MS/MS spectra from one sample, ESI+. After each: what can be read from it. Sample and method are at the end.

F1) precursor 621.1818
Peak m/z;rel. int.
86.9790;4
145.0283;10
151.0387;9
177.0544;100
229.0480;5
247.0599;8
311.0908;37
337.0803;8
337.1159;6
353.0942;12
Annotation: Ion formula probably C29H33O15+. Estimated probability 0.73. Retention 5.4 min.
Assigned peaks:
- 145.0283 C9H5O2+
- 151.0387 C8H7O3+
- 177.0544 C10H9O3+
- 247.0599 C13H11O5+
- 311.0908 C18H15O5+

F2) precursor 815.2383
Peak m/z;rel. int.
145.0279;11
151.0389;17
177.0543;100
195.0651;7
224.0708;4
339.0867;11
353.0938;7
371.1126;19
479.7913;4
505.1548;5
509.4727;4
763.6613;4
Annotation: Likely formula C39H42O19 ([M+H]+, ion C39H43O19+). Estimated probability 0.71. Retention 5.4 min.
Assigned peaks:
- 145.0279 C9H5O2+
- 151.0389 C8H7O3+
- 177.0543 C10H9O3+
- 195.0651 C10H11O4+
- 339.0867 C19H15O6+
- 371.1126 C20H19O7+
- 505.1548 C21H29O14+

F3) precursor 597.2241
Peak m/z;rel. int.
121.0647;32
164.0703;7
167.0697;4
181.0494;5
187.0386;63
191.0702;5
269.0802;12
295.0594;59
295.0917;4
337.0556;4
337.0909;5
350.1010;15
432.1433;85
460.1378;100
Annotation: [M+H]+ of C34H32N2O8; best candidate, uncertain: Cannabisin B, O=C(NCCc1ccc(O)cc1)C1=Cc2cc(O)c(O)cc2C(c2ccc(O)c(O)c2)C1C(=O)NCCc1ccc(O)cc1. Estimated probability 0.51. Retention 5.3 min.
Candidates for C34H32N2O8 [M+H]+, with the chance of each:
- Cannabisin B, O=C(NCCc1ccc(O)cc1)C1=Cc2cc(O)c(O)cc2C(c2ccc(O)c(O)c2)C1C(=O)NCCc1ccc(O)cc1, p=0.51
- O=C(C=C1c2ccc(O)c(O)c2C(c2ccc(O)c(O)c2)C1C(=O)NCCc1ccc(O)cc1)NCCc1ccc(O)cc1, p=0.05
- O=C(C=C1c2cc(O)c(O)cc2C(c2ccc(O)c(O)c2)C1C(=O)NCCc1ccc(O)cc1)NCCc1ccc(O)cc1, p=0.04
- O=C(NCCc1ccc(O)cc1)C1C(=Cc2ccc(O)c(O)c2)C(=O)N(CCc2ccc(O)cc2)C1c1ccc(O)c(O)c1, p=0.03
- something else, p=0.37
Assigned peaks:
- 121.0647 C8H9O+
- 164.0703 C9H10NO2+
- 181.0494 C9H9O4+
- 187.0386 C11H7O3+
- 191.0702 C11H11O3+
- 269.0802 C16H13O4+
- 295.0594 C17H11O5+
- 337.0909 C16H17O8+
- 350.1010 C20H16NO5+
- 432.1433 C25H22NO6+
- 460.1378 C26H22NO7+

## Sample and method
Source: Atriplex canescens
Mass spectrometer: Orbitrap Fusion
Setting: botanical garden, adult live plants
Material: stem
Study: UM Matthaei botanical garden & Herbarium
